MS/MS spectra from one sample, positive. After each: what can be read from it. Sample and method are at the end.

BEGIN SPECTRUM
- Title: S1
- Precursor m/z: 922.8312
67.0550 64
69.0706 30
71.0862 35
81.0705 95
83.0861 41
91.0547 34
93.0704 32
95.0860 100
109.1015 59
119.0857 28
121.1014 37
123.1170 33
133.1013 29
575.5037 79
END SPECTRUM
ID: Small ions: 133.1013 C10H13+, 119.0857 C9H11+, 109.1015 C8H13+, 95.0860 C7H11+, 93.0704 C7H9+, 91.0547 C7H7+, 83.0861 C6H11+, 81.0705 C6H9+, 71.0862 C5H11+, 69.0706 C5H9+, 67.0550 C5H7+. Often a marker: 91.0547 (benzyl or tropylium); isomers are possible. The spectrum may be mixed. Eluted at 19.7 min. Collision energy 27.5.

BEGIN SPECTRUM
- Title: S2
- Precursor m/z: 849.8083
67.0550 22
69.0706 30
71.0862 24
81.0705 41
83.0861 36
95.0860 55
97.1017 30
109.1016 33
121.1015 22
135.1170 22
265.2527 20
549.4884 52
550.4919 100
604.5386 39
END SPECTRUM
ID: Small ions: 109.1016 C8H13+, 97.1017 C7H13+, 95.0860 C7H11+, 83.0861 C6H11+, 81.0705 C6H9+, 71.0862 C5H11+, 69.0706 C5H9+, 67.0550 C5H7+. The spectrum may be mixed. Eluted at 20.4 min. Collision energy 27.5.

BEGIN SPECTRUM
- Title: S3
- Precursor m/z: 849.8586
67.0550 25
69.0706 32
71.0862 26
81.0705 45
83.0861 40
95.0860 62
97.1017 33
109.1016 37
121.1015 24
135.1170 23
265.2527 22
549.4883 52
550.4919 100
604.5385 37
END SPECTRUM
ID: Small ions: 109.1016 C8H13+, 97.1017 C7H13+, 95.0860 C7H11+, 83.0861 C6H11+, 81.0705 C6H9+, 71.0862 C5H11+, 69.0706 C5H9+, 67.0550 C5H7+. The spectrum may be mixed. Eluted at 20.4 min. Collision energy 27.5.

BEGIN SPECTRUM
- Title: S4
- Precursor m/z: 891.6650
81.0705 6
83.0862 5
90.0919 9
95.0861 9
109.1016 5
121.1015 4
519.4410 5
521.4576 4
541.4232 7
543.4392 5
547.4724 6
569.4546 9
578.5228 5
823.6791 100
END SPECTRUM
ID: Small ions: 109.1016 C8H13+, 95.0861 C7H11+, 90.0919 C4H12NO+, 81.0705 C6H9+. Eluted at 18.4 min. Collision energy 27.5.

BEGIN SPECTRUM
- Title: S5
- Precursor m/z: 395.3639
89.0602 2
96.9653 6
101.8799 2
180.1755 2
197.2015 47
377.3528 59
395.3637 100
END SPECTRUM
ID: Tentative composition C24H47N2O2+. Eluted at 20.7 min. Collision energy 27.5.

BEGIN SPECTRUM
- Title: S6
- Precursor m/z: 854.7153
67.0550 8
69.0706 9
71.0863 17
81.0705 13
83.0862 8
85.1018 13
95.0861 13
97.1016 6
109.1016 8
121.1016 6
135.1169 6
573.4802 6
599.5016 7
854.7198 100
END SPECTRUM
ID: Small ions: 109.1016 C8H13+, 97.1016 C7H13+, 95.0861 C7H11+, 85.1018 C6H13+, 83.0862 C6H11+, 81.0705 C6H9+, 71.0863 C5H11+, 69.0706 C5H9+, 67.0550 C5H7+. Eluted at 19.7 min. Collision energy 27.5.

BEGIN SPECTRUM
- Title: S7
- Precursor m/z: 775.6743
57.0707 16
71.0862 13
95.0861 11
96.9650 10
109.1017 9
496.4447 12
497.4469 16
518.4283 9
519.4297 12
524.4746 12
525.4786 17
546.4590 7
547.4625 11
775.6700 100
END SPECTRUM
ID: Small ions: 109.1017 C8H13+, 95.0861 C7H11+, 71.0862 C5H11+. Eluted at 19.7 min. Collision energy 27.5.

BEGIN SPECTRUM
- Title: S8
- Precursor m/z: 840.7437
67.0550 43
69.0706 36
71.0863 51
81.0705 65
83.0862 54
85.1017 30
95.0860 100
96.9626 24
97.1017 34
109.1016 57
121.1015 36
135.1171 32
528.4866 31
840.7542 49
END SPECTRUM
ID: Tentative composition C54H98NO5+. Another ion of the same compound would help confirm this. Eluted at 20.7 min. Collision energy 27.5.
Fragment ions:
840.7542: C54H98NO5+ precursor
109.1016: C8H13+
97.1017: C7H13+
95.0860: C7H11+
85.1017: C6H13+
83.0862: C6H11+
81.0705: C6H9+
71.0863: C5H11+
69.0706: C5H9+
67.0550: C5H7+

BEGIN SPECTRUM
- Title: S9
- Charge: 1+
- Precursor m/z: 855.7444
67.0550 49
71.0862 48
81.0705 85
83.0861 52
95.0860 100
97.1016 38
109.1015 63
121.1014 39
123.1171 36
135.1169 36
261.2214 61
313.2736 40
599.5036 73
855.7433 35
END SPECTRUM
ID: Likely formula C55H98O6 ([M+H]+, ion C55H99O6+). A better scan would help confirm this. Eluted at 19.8 min. Collision energy 27.5.
Fragment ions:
855.7433: C55H99O6+ precursor
109.1015: C8H13+
97.1016: C7H13+
95.0860: C7H11+
83.0861: C6H11+
81.0705: C6H9+
71.0862: C5H11+
67.0550: C5H7+

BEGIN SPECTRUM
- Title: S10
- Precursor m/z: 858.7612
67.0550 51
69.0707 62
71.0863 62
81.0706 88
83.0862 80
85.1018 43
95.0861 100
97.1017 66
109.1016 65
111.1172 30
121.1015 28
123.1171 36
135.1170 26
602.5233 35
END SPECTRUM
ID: Tentative composition C55H101O6+. Eluted at 20.8 min. Collision energy 27.5.

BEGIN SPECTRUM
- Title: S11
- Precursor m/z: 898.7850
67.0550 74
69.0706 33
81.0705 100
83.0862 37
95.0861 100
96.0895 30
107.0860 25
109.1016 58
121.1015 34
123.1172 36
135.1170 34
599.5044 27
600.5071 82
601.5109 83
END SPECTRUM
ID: Tentative composition C55H105NNaO6+. Another ion of the same compound would help confirm this. Eluted at 18.5 min. Collision energy 27.5.
Fragment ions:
599.5044: C37H68NaO4+
109.1016: C8H13+
107.0860: C8H11+
95.0861: C7H11+
83.0862: C6H11+
81.0705: C6H9+
69.0706: C5H9+
67.0550: C5H7+

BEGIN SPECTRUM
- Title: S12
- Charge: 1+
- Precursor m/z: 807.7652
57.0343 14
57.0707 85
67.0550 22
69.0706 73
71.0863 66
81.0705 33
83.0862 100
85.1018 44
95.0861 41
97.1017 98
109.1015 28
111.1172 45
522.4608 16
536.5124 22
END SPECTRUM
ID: Tentative composition C51H100NO5+. Eluted at 20.9 min. Collision energy 27.5.

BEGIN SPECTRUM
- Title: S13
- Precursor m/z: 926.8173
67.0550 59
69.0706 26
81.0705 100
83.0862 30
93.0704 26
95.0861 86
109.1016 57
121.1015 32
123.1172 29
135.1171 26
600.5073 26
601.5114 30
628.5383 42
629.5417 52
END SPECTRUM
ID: Tentative composition C59H108NO6+. Eluted at 19.5 min. Collision energy 27.5.
Fragment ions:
629.5417: C40H71NO4+•
109.1016: C8H13+
95.0861: C7H11+
93.0704: C7H9+
83.0862: C6H11+
81.0705: C6H9+
69.0706: C5H9+
67.0550: C5H7+

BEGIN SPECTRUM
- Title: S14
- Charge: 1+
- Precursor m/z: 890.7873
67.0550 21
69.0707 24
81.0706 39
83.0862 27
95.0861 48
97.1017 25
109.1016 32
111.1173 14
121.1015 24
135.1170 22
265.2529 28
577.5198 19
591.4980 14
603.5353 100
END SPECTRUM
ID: Small ions: 111.1173 C8H15+, 109.1016 C8H13+, 97.1017 C7H13+, 95.0861 C7H11+, 83.0862 C6H11+, 81.0706 C6H9+, 69.0707 C5H9+, 67.0550 C5H7+. Eluted at 19.3 min. Collision energy 27.5.

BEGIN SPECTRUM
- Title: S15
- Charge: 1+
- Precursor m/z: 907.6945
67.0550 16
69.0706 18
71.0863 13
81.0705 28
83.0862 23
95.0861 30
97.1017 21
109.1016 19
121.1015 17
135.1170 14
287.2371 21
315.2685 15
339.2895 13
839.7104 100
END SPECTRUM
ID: Small ions: 109.1016 C8H13+, 97.1017 C7H13+, 95.0861 C7H11+, 83.0862 C6H11+, 81.0705 C6H9+, 71.0863 C5H11+, 69.0706 C5H9+, 67.0550 C5H7+. Eluted at 20.1 min. Collision energy 27.5.

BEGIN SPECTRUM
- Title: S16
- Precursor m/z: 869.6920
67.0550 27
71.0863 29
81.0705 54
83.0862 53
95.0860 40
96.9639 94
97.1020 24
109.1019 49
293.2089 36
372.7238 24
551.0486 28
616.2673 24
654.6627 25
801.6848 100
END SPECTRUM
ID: Small ions: 109.1019 C8H13+, 97.1020 C7H13+, 95.0860 C7H11+, 83.0862 C6H11+, 81.0705 C6H9+, 71.0863 C5H11+, 67.0550 C5H7+. Eluted at 19.6 min. Collision energy 27.5.

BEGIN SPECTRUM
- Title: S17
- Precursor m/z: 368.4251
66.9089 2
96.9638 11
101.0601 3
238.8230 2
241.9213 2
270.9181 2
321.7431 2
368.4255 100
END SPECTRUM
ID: Tentative composition C25H54N+. Eluted at 20.5 min. Collision energy 27.5.

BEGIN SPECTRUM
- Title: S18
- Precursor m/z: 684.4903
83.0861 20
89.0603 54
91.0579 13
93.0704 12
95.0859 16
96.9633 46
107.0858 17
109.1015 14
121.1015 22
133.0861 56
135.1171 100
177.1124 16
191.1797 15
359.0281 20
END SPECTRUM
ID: Tentative composition C34H70NO12+. Eluted at 20.6 min. Collision energy 27.5.
Possible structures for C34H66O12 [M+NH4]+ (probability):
CC(C)CC(C)(C#CC(C)(CC(C)C)OCCOCCOCCOCCOCCO)OCCOCCOCCOCCOCCO 21%
other 79%
Fragment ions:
191.1797: C14H23+
177.1124: C8H17O4+
133.0861: C6H13O3+
109.1015: C8H13+
107.0858: C8H11+
95.0859: C7H11+
93.0704: C7H9+
89.0603: C4H9O2+
83.0861: C6H11+

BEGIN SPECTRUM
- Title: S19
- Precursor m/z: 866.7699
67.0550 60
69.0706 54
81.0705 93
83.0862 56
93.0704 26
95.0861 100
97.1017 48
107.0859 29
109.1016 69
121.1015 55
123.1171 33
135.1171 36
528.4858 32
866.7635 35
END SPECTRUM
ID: Small ions: 109.1016 C8H13+, 107.0859 C8H11+, 97.1017 C7H13+, 95.0861 C7H11+, 93.0704 C7H9+, 83.0862 C6H11+, 81.0705 C6H9+, 69.0706 C5H9+, 67.0550 C5H7+. Eluted at 20.4 min. Collision energy 27.5.

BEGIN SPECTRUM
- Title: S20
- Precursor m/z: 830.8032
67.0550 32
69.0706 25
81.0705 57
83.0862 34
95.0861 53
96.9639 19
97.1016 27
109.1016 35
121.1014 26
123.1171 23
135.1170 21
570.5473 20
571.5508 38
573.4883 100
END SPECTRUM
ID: Small ions: 109.1016 C8H13+, 97.1016 C7H13+, 95.0861 C7H11+, 83.0862 C6H11+, 81.0705 C6H9+, 69.0706 C5H9+, 67.0550 C5H7+. Eluted at 20.7 min. Collision energy 27.5.

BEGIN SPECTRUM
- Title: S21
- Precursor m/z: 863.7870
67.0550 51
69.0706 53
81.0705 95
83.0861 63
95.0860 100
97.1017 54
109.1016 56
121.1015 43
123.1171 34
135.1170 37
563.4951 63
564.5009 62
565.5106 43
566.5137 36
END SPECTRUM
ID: Small ions: 109.1016 C8H13+, 97.1017 C7H13+, 95.0860 C7H11+, 83.0861 C6H11+, 81.0705 C6H9+, 69.0706 C5H9+, 67.0550 C5H7+. Eluted at 19.7 min. Collision energy 27.5.

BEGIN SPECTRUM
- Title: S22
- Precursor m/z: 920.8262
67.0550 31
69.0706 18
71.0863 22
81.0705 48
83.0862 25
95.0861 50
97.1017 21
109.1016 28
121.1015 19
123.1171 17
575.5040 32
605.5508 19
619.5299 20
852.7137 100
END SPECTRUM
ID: Tentative composition C57H110NO7+. The spectrum may be mixed. Eluted at 19.3 min. Collision energy 27.5.
Fragment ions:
605.5508: C39H73O4+
575.5040: C37H67O4+
109.1016: C8H13+
97.1017: C7H13+
95.0861: C7H11+
83.0862: C6H11+
81.0705: C6H9+
71.0863: C5H11+
69.0706: C5H9+
67.0550: C5H7+

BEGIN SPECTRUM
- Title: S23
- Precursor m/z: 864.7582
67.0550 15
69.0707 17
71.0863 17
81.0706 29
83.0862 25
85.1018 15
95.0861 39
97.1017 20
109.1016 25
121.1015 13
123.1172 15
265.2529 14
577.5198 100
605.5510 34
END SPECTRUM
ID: Small ions: 109.1016 C8H13+, 97.1017 C7H13+, 95.0861 C7H11+, 85.1018 C6H13+, 83.0862 C6H11+, 81.0706 C6H9+, 71.0863 C5H11+, 69.0707 C5H9+, 67.0550 C5H7+. Eluted at 19.5 min. Collision energy 27.5.

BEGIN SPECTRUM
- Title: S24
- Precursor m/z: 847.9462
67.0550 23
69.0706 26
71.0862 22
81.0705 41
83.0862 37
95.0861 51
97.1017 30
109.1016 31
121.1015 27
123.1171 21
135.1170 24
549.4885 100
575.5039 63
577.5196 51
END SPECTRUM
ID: Small ions: 109.1016 C8H13+, 97.1017 C7H13+, 95.0861 C7H11+, 83.0862 C6H11+, 81.0705 C6H9+, 71.0862 C5H11+, 69.0706 C5H9+, 67.0550 C5H7+. The spectrum may be mixed. Eluted at 20.6 min. Collision energy 27.5.

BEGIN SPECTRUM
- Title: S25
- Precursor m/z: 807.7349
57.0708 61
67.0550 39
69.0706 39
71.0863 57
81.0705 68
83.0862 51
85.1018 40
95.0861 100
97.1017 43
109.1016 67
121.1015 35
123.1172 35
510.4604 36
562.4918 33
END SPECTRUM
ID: Small ions: 109.1016 C8H13+, 97.1017 C7H13+, 95.0861 C7H11+, 85.1018 C6H13+, 83.0862 C6H11+, 81.0705 C6H9+, 71.0863 C5H11+, 69.0706 C5H9+, 67.0550 C5H7+. Eluted at 19.5 min. Collision energy 27.5.

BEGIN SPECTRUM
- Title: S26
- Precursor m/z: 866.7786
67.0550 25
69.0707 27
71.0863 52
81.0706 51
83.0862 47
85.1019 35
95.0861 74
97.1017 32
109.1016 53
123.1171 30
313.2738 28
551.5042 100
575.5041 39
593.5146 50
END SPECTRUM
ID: Tentative composition C53H104NO7+. The spectrum may be mixed. Eluted at 18.8 min. Collision energy 27.5.
Fragment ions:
593.5146: C37H69O5+
551.5042: C35H67O4+
109.1016: C8H13+
97.1017: C7H13+
95.0861: C7H11+
85.1019: C6H13+
83.0862: C6H11+
81.0706: C6H9+
71.0863: C5H11+
69.0707: C5H9+
67.0550: C5H7+

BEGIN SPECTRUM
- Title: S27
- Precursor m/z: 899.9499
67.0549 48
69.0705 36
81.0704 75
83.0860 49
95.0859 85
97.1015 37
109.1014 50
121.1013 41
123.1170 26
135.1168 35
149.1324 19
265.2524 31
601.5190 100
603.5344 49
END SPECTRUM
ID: Small ions: 109.1014 C8H13+, 97.1015 C7H13+, 95.0859 C7H11+, 83.0860 C6H11+, 81.0704 C6H9+, 69.0705 C5H9+, 67.0549 C5H7+. The spectrum may be mixed. Eluted at 20.5 min. Collision energy 27.5.

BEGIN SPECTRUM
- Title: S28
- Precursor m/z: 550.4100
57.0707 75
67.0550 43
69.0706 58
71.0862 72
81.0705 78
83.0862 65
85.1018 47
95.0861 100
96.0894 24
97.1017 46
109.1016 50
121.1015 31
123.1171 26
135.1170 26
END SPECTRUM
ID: Tentative composition C32H56NO6+. The spectrum may be mixed. Eluted at 20.5 min. Collision energy 27.5.
Fragment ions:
109.1016: C8H13+
97.1017: C7H13+
95.0861: C7H11+
85.1018: C6H13+
83.0862: C6H11+
81.0705: C6H9+
71.0862: C5H11+
69.0706: C5H9+
67.0550: C5H7+
57.0707: C4H9+

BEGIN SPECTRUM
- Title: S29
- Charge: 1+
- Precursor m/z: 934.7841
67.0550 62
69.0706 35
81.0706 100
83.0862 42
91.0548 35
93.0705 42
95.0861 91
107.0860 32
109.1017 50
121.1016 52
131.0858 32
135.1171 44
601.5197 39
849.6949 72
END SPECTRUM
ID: Tentative composition C60H104NO6+. Eluted at 18.8 min. Collision energy 27.5.
Fragment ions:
601.5197: C39H69O4+
131.0858: C10H11+
109.1017: C8H13+
107.0860: C8H11+
95.0861: C7H11+
93.0705: C7H9+
91.0548: C7H7+
83.0862: C6H11+
81.0706: C6H9+
69.0706: C5H9+
67.0550: C5H7+

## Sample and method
Organism: Homo sapiens
Acquired on: Thermo Q Exactive Orbitrap
Extract: hexane phase (neutral lipids)
Clinical group: healthy
Material: adipose tissue
Sample metadata: extraction phase: HEX; chromatography: Reversed phase; Thermo Accucore C18 (150 x 2.1mm,2.6um); sample source: Gluteal WAT
Project: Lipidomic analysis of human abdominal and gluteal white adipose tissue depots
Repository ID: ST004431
